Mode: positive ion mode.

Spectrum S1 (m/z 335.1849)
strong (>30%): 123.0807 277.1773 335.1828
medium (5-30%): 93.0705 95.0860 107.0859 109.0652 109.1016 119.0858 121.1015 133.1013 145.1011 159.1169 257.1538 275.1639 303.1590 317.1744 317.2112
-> Neutral losses: H2O to 317.1744, CH4O to 303.1590, C2H4O2 to 275.1639. Small ions: 159.1169 C12H15+, 119.0858 C9H11+, 109.1016 C8H13+, 109.0652 C7H9O+, 107.0859 C8H11+, 95.0860 C7H11+, 93.0705 C7H9+. It comes off at 9.1 min.

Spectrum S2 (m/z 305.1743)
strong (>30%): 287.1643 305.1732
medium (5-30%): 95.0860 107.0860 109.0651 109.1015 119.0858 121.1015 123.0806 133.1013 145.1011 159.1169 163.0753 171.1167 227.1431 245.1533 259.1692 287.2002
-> Neutral losses: H2O to 287.1643, CH2O2 to 259.1692, C2H4O2 to 245.1533, C6H10O4 to 159.1169. Small ions: 159.1169 C12H15+, 119.0858 C9H11+, 109.1015 C8H13+, 109.0651 C7H9O+, 107.0860 C8H11+, 95.0860 C7H11+. It comes off at 9.1 min.

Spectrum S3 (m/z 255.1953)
strong (>30%): 95.0860 [C7H11+] 107.0859 [C8H11+] 109.1015 [C8H13+] 121.1014 191.1794 [C14H23+ loss of CH2O2 + H2O] 219.1743 [C15H23O+ loss of 2 H2O] 237.1848 [C15H25O2+ loss of H2O]
medium (5-30%): 111.0807 [C7H11O+] 113.0600 [C6H9O2+] 123.0806 135.1169 [C10H15+] 137.0961 [C9H13O+] 151.1118 [C10H15O+] 161.1324 [C12H17+ loss of C3H10O3] 175.1481 [C13H19+ loss of C2H8O3] 177.1276 [C12H17O+ loss of C3H10O2] 177.1637 [C13H21+ loss of C2H6O3] 179.1430 [C12H19O+ loss of C3H8O2]
-> Ion C15H27O3+, likely [M+H]+ of C15H26O3; structure open. Estimated probability 0.87. It comes off at 9.2 min.

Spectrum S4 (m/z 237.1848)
strong (>30%): 95.0860 [C7H11+] 107.0859 [C8H11+] 109.1015 [C8H13+] 113.0237 121.1014 123.0807 135.1169 [C10H15+] 137.0961 [C9H13O+] 151.1118 [C10H15O+ loss of C5H10O] 159.1169 [C12H15+ loss of C3H10O2] 161.1325 [C12H17+ loss of C3H8O2] 177.1275 [C12H17O+ loss of C3H8O] 177.1635 [C13H21+ loss of C2H4O2] 179.1430 [C12H19O+ loss of C3H6O] 195.1017 205.1223 219.1741 [C15H23O+ loss of H2O] 237.1847 [precursor]
-> The ion is C15H25O2+. Estimated probability 1.00. It comes off at 9.2 min.

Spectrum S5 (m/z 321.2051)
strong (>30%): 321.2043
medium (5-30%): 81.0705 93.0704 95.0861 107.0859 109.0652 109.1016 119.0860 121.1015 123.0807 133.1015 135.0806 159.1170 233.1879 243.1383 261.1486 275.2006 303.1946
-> Neutral losses: H2O to 303.1946, CH2O2 to 275.2006. Small ions: 159.1170 C12H15+, 119.0860 C9H11+, 109.1016 C8H13+, 109.0652 C7H9O+, 107.0859 C8H11+, 95.0861 C7H11+, 93.0704 C7H9+, 81.0705 C6H9+. It comes off at 9.2 min.

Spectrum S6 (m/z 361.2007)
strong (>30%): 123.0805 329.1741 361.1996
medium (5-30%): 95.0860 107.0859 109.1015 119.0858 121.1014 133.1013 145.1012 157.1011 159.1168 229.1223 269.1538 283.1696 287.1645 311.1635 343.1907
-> Neutral losses: H2O to 343.1907. Small ions: 119.0858 C9H11+, 109.1015 C8H13+, 107.0859 C8H11+, 95.0860 C7H11+. It comes off at 9.3 min.

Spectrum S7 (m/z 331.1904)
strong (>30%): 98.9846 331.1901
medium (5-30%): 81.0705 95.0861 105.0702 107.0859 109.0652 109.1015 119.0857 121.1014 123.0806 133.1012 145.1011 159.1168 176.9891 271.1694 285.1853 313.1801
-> The ion is C20H27O4+. It comes off at 9.3 min.

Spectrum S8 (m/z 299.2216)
strong (>30%): 81.0705 [C6H9+] 83.0861 [C6H11+] 95.0860 [C7H11+] 107.0859 [C8H11+] 109.1015 [C8H13+] 121.1014 123.1170 [C9H15+] 135.1169 [C10H15+] 137.1325 [C10H17+] 177.1637 [C13H21+] 217.1951 [C16H25+ loss of CH6O4]
medium (5-30%): 97.1016 [C7H13+] 133.1013 193.1951 [C14H25+] 235.2054 253.2162 [C16H29O2+ loss of CH2O2] 263.2006 [C17H27O2+ loss of 2 H2O] 281.2116 [C17H29O3+ loss of H2O]
-> Ion C17H31O4+, likely [M+H]+ of C17H30O4; structure open. Estimated probability 0.85. It comes off at 9.3 min.

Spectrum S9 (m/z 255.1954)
strong (>30%): 95.0860 [C7H11+] 107.0859 [C8H11+] 109.1015 [C8H13+] 121.1014 191.1794 [C14H23+ loss of CH2O2 + H2O] 219.1743 [C15H23O+ loss of 2 H2O] 237.1848 [C15H25O2+ loss of H2O]
medium (5-30%): 113.0600 [C6H9O2+] 123.0806 123.1170 [C9H15+] 135.1169 [C10H15+] 137.0962 [C9H13O+] 151.1118 [C10H15O+] 161.1324 [C12H17+ loss of C3H10O3] 177.1275 [C12H17O+ loss of C3H10O2] 177.1637 [C13H21+ loss of C2H6O3] 179.1430 [C12H19O+ loss of C3H8O2] 201.1639 [C15H21+ loss of 3 H2O]
-> Ion C15H27O3+, likely [M+H]+ of C15H26O3; structure open. Estimated probability 0.86. It comes off at 9.3 min.

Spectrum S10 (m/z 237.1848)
strong (>30%): 95.0861 [C7H11+] 107.0859 [C8H11+] 109.1016 [C8H13+] 113.0237 119.0858 [C9H11+] 121.1014 123.0807 135.1170 [C10H15+] 137.0962 [C9H13O+] 159.1170 [C12H15+ loss of C3H10O2] 161.1325 [C12H17+ loss of C3H8O2] 177.1275 [C12H17O+ loss of C3H8O] 177.1637 [C13H21+ loss of C2H4O2] 179.1431 [C12H19O+ loss of C3H6O] 195.1017 205.1225 219.1742 [C15H23O+ loss of H2O] 237.1853 [precursor]
-> The ion is C15H25O2+. Estimated probability 1.00. It comes off at 9.3 min.

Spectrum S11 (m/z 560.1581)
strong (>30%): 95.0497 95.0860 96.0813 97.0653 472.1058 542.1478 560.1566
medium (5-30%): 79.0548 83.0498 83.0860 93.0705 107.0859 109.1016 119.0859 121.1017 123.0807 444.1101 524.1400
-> Neutral losses: 2 H2O to 524.1400. Small ions: 119.0859 C9H11+, 109.1016 C8H13+, 107.0859 C8H11+, 97.0653 C6H9O+, 96.0813 C6H10N+, 95.0860 C7H11+, 95.0497 C6H7O+, 93.0705 C7H9+, 83.0860 C6H11+, 83.0498 C5H7O+, 79.0548 C6H7+. Candidate ion formulas, none certain: C18H30N3O17+ 0.12. It comes off at 9.3 min.

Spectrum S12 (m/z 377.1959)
strong (>30%): 95.0860 [C7H11+] 107.0859 [C8H11+] 109.0652 [C7H9O+] 109.1015 [C8H13+] 119.0857 [C9H11+] 121.1014 123.0806 151.0753 [C9H11O2+] 173.0962 [C12H13O+] 219.1015 [C13H15O3+] 243.1379 [C16H19O2+] 261.1489 [C16H21O3+] 285.1489 [C18H21O3+ loss of C3H8O3] 303.1590 341.1336 345.1700 [C20H25O5+ loss of CH4O] 359.1854 377.1919
-> Ion C21H29O6+, likely [M+H]+ of C21H28O6; structure open. Estimated probability 0.83. It comes off at 9.3 min.

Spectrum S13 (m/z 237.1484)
strong (>30%): 95.0860 [C7H11+] 107.0859 [C8H11+] 109.1015 [C8H13+] 111.0808 [C7H11O+] 113.0236 [C5H5O3+] 119.0857 [C9H11+] 121.1014 123.0807 133.1013 135.1169 [C10H15+] 141.0547 [C7H9O3+ loss of C7H12] 159.1169 [C12H15+ loss of C2H6O3] 161.1325 [C12H17+ loss of C2H4O3] 173.1325 [C13H17+ loss of CH2O2 + H2O] 177.1275 [C12H17O+ loss of C2H4O2] 205.1223 [C13H17O2+ loss of CH4O] 219.1381 [C14H19O2+ loss of H2O] 237.1487 [precursor]
-> Ion C14H21O3+, likely [M+H]+ of C14H20O3; structure open. Estimated probability 0.84. It comes off at 9.4 min.

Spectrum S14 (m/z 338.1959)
strong (>30%): 122.0603 [C7H8NO+] 136.0757 [C8H10NO+] 143.1067 [C8H15O2+] 232.1332 [C14H18NO2+] 274.1437 [C16H20NO3+ loss of C2H8O2]
medium (5-30%): 93.0704 [C7H9+] 94.0656 [C6H8N+] 99.0445 [C5H7O2+] 121.0650 [C8H9O+] 135.0806 153.0910 [C9H13O2+] 185.1174 [C10H17O3+] 190.0861 [C11H12NO2+] 218.1174 [C13H16NO2+] 256.1332 [C16H18NO2+ loss of C2H10O3] 303.1952 321.1689 321.2058
-> Ion C18H28NO5+, likely [M+H]+ of C18H27NO5; structure open. Estimated probability 0.79. It comes off at 9.4 min.

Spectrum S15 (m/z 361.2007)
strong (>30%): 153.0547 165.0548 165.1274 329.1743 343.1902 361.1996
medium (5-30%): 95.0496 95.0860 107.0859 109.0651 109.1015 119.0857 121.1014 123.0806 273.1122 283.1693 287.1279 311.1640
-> Small ions: 153.0547 C8H9O3+, 119.0857 C9H11+, 109.1015 C8H13+, 109.0651 C7H9O+, 107.0859 C8H11+, 95.0860 C7H11+, 95.0496 C6H7O+. It comes off at 9.5 min.

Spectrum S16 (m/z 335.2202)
strong (>30%): 335.2193 [precursor]
medium (5-30%): 81.0705 [C6H9+] 93.0705 [C7H9+] 95.0860 [C7H11+] 97.0652 [C6H9O+] 107.0859 [C8H11+] 109.0652 [C7H9O+] 109.1015 [C8H13+] 119.0858 [C9H11+] 121.1014 123.0807 129.0910 [C7H13O2+] 133.1013 137.0962 [C9H13O+] 159.1169 [C12H15+] 161.0960 [C11H13O+] 247.2031 [C15H28NaO+ loss of C3H4O3] 317.2093 [C18H30NaO3+ loss of H2O]
-> Ion C18H32NaO4+, likely [M+Na]+ of C18H32O4; structure open. Estimated probability 0.77. It comes off at 9.6 min.

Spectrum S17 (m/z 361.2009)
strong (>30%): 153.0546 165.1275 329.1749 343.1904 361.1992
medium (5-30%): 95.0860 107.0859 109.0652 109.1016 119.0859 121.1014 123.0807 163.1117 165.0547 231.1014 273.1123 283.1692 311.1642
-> Neutral losses: CH4O to 329.1749. Small ions: 165.1275 C11H17O+, 153.0546 C8H9O3+, 119.0859 C9H11+, 109.1016 C8H13+, 109.0652 C7H9O+, 107.0859 C8H11+, 95.0860 C7H11+. It comes off at 9.6 min.

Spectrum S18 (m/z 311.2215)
strong (>30%): 81.0705 [C6H9+] 95.0860 [C7H11+] 107.0859 [C8H11+] 109.1015 [C8H13+] 119.0857 [C9H11+] 121.1014 123.0807 123.1171 [C9H15+] 137.0961 [C9H13O+] 237.1279 275.1992 293.2109
medium (5-30%): 93.0704 [C7H9+] 109.0651 [C7H9O+] 133.1013 149.1324 [C11H17+] 159.1168 [C12H15+] 279.1358
-> The ion is C18H31O4+. Estimated probability 1.00. It comes off at 9.7 min.

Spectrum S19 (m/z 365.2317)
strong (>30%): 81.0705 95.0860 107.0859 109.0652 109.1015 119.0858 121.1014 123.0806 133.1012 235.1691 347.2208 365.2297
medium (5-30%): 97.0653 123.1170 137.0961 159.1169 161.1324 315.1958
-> Small ions: 159.1169 C12H15+, 137.0961 C9H13O+, 123.1170 C9H15+, 119.0858 C9H11+, 109.1015 C8H13+, 109.0652 C7H9O+, 107.0859 C8H11+, 97.0653 C6H9O+, 95.0860 C7H11+, 81.0705 C6H9+. It comes off at 9.7 min.

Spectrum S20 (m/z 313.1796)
strong (>30%): 95.0860 [C7H11+] 107.0858 [C8H11+] 109.1015 [C8H13+] 119.0857 [C9H11+] 121.1013 123.0442 [C7H7O2+] 135.1169 [C10H15+] 137.0961 [C9H13O+] 268.2632 277.2159 295.2264 313.1794 [precursor]
medium (5-30%): 81.0704 [C6H9+] 93.0704 [C7H9+] 111.0807 [C7H11O+] 149.1325 [C11H17+] 175.1481 [C13H19+] 203.1430 [C14H19O+]
-> Tentative composition C20H25O3+. Estimated probability 0.78. It comes off at 9.9 min.

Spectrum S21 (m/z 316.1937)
strong (>30%): 169.1046 [C10H17S+] 215.1100 [C11H19O2S+] 232.1366 [C11H22NO2S+ loss of C5H8O]
medium (5-30%): 81.0705 [C6H9+] 93.0704 [C7H9+] 95.0861 [C7H11+] 107.0860 [C8H11+] 109.1015 [C8H13+] 111.0809 [C7H11O+] 121.1014 123.1171 [C9H15+] 127.0577 [C7H11S+] 135.1169 [C10H15+] 186.1311 [C10H20NS+] 203.1795 [C15H23+] 249.1849 [C16H25O2+ loss of H5NOS] 267.1953 270.1889 [C15H28NOS+ loss of CH2O2]
-> Ion C16H30NO3S+, likely [M+H]+ of C16H29NO3S; structure open. Estimated probability 0.85. It comes off at 9.9 min.

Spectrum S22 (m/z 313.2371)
strong (>30%): 95.0860 [C7H11+] 109.1015 [C8H13+] 111.0808 [C7H11O+] 121.1014 123.0443 [C7H7O2+] 137.0961 [C9H13O+] 277.2161 295.2264
medium (5-30%): 81.0705 [C6H9+] 93.0704 [C7H9+] 107.0859 [C8H11+] 119.0858 [C9H11+] 123.1170 [C9H15+] 135.1169 [C10H15+] 149.1324 [C11H17+] 151.1118 [C10H15O+] 259.2055 268.2634
-> Ion C18H33O4+, likely [M+H]+ of C18H32O4; structure open. Estimated probability 0.71. It comes off at 9.9 min.

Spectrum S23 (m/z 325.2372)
strong (>30%): 81.0705 [C6H9+] 83.0861 [C6H11+] 95.0860 [C7H11+] 97.1016 [C7H13+] 107.0859 [C8H11+] 109.0651 [C7H9O+] 109.1015 [C8H13+] 119.0858 [C9H11+] 121.1014 123.0807 123.1170 [C9H15+] 133.1012 135.1169 [C10H15+] 151.1118 [C10H15O+] 261.2211 279.2316 289.2160 307.2269 [C19H31O3+ loss of H2O]
-> Ion C19H33O4+, likely [M+H]+ of C19H32O4; structure open. Estimated probability 0.83. It comes off at 9.9 min.

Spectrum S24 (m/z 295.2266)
strong (>30%): 81.0705 [C6H9+] 83.0861 [C6H11+] 93.0704 [C7H9+] 95.0860 [C7H11+] 107.0859 [C8H11+] 109.1015 [C8H13+] 111.0808 [C7H11O+] 119.0858 [C9H11+] 121.1014 123.0807 123.1170 [C9H15+] 133.1012 135.1169 [C10H15+] 137.0961 [C9H13O+] 149.1325 [C11H17+] 161.1325 [C12H17+] 277.2159 295.2261 [precursor]
-> The ion is C18H31O3+. Estimated probability 1.00. It comes off at 9.9 min.

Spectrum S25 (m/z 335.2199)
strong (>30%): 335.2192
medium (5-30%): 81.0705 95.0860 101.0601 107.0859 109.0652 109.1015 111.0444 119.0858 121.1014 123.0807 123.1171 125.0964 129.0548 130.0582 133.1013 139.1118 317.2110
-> Neutral losses: H2O to 317.2110. Small ions: 139.1118 C9H15O+, 129.0548 C6H9O3+, 125.0964 C8H13O+, 123.1171 C9H15+, 119.0858 C9H11+, 111.0444 C6H7O2+, 109.1015 C8H13+, 109.0652 C7H9O+, 107.0859 C8H11+, 101.0601 C5H9O2+, 95.0860 C7H11+, 81.0705 C6H9+. It comes off at 10.0 min.

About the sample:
Source given for the study: environmental samples
Acquired on: Q Exactive
Extract: PPL solid-phase extraction
Material: seawater dissolved organic matter
Project: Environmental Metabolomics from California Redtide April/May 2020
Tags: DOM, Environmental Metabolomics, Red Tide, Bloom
